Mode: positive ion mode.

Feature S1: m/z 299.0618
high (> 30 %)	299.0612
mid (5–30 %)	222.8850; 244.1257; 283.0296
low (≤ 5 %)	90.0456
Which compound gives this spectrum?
Reads as metal adduct ion. This scan alone may not settle the call. (p = 0.73). RT = 99 s

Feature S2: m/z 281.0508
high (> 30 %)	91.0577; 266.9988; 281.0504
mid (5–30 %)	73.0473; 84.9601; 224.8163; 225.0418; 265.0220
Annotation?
Reads as siloxane background ion. (p = 0.95). RT = 99 s

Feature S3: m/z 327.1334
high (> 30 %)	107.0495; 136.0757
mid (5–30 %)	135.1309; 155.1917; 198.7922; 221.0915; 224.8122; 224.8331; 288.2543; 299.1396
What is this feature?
[M+H]+ of C18H18N2O4; probably O=C1NC(Cc2ccc(O)cc2)C(=O)NC1Cc1ccc(O)cc1 or a near isomer. Likely class: Carboxylic acids and derivatives. (p = 0.79). RT = 103 s.
Peak assignments: 107.0495 = C7H7O+; 136.0757 = C8H10NO+; 221.0915 = C11H13N2O3+; 299.1396 = C17H19N2O3+
Chance of each structure for C18H18N2O4 [M+H]+: O=C1NC(Cc2ccc(O)cc2)C(=O)NC1Cc1ccc(O)cc1, p=79%; none of these, p=21%

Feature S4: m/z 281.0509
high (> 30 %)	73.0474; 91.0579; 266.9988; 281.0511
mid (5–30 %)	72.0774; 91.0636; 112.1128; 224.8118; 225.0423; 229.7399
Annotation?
Reads as siloxane background ion. (p = 0.95). RT = 104 s

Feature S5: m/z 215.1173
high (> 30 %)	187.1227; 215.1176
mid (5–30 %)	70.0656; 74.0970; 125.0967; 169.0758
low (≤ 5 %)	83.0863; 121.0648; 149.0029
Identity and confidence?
Tentative composition C13H15N2O+. This scan alone may not settle the call. (p = 0.80). RT = 105 s.
Peak assignments: 70.0656 = C4H8N+; 83.0863 = C6H11+; 121.0648 = C8H9O+; 169.0758 = C11H9N2+; 187.1227 = C12H15N2+; 215.1176 = C13H15N2O+ precursor

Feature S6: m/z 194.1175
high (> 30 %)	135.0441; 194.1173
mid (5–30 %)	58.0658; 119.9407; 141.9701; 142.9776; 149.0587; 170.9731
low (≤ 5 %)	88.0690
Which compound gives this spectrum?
Ion formula C11H16NO2+; adduct and structure open. This scan alone may not settle the call. (p = 0.98). RT = 106 s.
Peak assignments: 58.0658 = C3H8N+; 135.0441 = C8H7O2+; 194.1173 = C11H16NO2+ precursor

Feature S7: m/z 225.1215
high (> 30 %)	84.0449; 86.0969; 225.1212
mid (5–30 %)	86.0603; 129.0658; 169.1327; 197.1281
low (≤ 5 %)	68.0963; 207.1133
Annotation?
Tentative composition C9H18N2NaO3+. Another ion of the same compound would help confirm this. (p = 0.87). RT = 108 s.
Peak assignments: 84.0449 = C4H6NO+; 86.0603 = C4H8NO+; 86.0969 = C5H12N+; 129.0658 = C5H9N2O2+; 225.1212 = C9H18N2NaO3+ precursor

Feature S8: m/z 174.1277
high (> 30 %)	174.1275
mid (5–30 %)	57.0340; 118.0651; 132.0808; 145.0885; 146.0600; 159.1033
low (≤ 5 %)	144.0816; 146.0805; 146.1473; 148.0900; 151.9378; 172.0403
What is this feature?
Ion formula C12H16N+; adduct and structure open. This scan alone may not settle the call. RT = 108 s

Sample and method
Species: Bacillus subtilis
MS platform: Q Exactive HF
Preparation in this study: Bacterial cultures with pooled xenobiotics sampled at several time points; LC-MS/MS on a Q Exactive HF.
Time: time point 5
Method: Q Exactive HF
Study: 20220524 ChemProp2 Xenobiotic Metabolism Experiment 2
